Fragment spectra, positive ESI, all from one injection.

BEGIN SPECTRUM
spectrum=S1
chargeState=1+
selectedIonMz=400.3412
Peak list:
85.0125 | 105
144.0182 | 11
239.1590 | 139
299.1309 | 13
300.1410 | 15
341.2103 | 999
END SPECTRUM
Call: Composition C23H46NO4+; not identified further. This scan alone may not settle the call. Much of the strong signal is not assigned to this ion. Retention time: 433 s.

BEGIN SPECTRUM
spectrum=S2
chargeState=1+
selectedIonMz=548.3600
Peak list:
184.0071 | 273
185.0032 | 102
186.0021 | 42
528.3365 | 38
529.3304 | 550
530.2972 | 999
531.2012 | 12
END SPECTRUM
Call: Tentative composition C28H53NO7P+. The selected precursor is its M+2 isotope peak. Retention time: 436 s.

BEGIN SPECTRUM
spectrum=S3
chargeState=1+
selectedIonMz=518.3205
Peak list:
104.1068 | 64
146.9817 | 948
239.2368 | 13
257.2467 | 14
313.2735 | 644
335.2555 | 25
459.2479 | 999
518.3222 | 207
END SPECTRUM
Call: A weak lead: LPC 16:0, C24H50NO7P, [M+Na]+. Retention time: 441 s.
Peak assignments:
- 104.1068: C5H14NO+
- 146.9817: C2H5NaO4P+
- 313.2735: C19H37O3+
- 459.2479: C21H41NaO7P+ (C3H9N lost)
- 518.3222: precursor

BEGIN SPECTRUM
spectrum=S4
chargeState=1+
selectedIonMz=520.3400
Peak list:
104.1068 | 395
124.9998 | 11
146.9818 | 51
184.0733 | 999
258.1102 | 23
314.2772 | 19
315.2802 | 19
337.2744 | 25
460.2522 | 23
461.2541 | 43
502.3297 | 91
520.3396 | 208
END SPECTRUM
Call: Ion C26H51NO7P+, likely [M+H]+ of C26H50NO7P; structure open. Class: Glycerophospholipids. Retention time: 441 s.
Peak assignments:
- 104.1068: C5H14NO+
- 184.0733: C5H15NO4P+
- 502.3297: C26H49NO6P+ (H2O lost)
- 520.3396: precursor

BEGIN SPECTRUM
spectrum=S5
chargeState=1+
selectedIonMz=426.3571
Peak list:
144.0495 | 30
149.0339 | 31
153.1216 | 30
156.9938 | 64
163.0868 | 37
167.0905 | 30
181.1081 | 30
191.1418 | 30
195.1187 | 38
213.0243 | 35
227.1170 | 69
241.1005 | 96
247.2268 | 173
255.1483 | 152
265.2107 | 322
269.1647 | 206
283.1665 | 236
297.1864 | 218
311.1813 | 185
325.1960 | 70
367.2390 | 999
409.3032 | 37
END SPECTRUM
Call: Composition C25H48NO4+; not identified further. This scan alone may not settle the call. Much of the strong signal is not assigned to this ion. Retention time: 446 s.

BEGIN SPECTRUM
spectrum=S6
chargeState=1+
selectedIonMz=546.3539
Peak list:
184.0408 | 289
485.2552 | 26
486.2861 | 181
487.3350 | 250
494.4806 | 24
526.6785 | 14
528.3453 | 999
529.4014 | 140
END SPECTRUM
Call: A weak lead: LPC 20:3, C28H52NO7P, [M+H]+. This scan alone may not settle the call. Retention time: 449 s.
Peak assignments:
- 528.3453: C28H51NO6P+ (H2O lost)

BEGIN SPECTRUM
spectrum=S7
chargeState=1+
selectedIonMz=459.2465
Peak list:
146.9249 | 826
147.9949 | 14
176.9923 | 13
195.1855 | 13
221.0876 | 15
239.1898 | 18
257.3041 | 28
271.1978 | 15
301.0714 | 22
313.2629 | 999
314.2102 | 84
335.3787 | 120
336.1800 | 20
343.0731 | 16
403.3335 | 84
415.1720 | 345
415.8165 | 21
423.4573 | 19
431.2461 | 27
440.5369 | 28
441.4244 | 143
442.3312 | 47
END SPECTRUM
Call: Tentative composition C21H41NaO7P+. This scan alone may not settle the call. Retention time: 455 s.

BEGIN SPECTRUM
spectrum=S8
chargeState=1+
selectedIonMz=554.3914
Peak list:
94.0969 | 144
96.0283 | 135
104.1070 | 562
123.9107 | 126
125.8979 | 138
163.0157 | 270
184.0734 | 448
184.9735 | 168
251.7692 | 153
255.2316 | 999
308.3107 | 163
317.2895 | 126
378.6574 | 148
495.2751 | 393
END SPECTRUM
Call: Tentative composition C26H57N3O7P+. This scan alone may not settle the call. Retention time: 459 s.
Peak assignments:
- 96.0283: CH6NO4+
- 104.1070: C5H14NO+
- 163.0157: C5H8O4P+
- 184.0734: C5H15NO4P+
- 255.2316: C16H31O2+

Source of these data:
Mass spectrometer: LTQ Velos ETD
Run type: pooled QC
Method: LC-MS/MS lipidomics, positive mode
Dataset: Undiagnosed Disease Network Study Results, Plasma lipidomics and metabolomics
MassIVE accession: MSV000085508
